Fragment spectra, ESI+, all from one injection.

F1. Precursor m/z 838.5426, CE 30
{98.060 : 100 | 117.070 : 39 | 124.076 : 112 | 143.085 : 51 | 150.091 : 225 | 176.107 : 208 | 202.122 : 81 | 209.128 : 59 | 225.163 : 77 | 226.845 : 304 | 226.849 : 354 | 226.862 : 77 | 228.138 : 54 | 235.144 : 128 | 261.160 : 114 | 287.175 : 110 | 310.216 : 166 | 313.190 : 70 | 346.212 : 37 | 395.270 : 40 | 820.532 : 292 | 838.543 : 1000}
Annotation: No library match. Formula: undetermined. Precursor loses H2O to 820.532. Low-mass fragments fit 150.091 C9H12NO+, 143.085 C11H11+, 124.076 C7H10NO+, 117.070 C9H9+, 98.060 C5H8NO+.

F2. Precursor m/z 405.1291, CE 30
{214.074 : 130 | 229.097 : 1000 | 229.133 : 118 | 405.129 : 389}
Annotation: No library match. Ranked ion formulas (unconfirmed): C19H21N2O8+ 0.86. Top candidate: [M+H]+ of C19H20N2O8. Under C19H21N2O8+: main product ions: 229.133 C14H17N2O+, 229.097 C13H13N2O2+. Precursor loses C6H8O6 to 229.097.

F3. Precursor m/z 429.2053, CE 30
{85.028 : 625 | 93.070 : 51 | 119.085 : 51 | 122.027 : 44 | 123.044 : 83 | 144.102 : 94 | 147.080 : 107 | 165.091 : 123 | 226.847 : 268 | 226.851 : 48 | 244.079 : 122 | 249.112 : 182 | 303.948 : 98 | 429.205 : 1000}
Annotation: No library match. Formula: undetermined. Low-mass fragments fit 165.091 C10H13O2+, 144.102 C7H14NO2+, 123.044 C7H7O2+, 119.085 C9H11+, 93.070 C7H9+, 85.028 C4H5O2+.
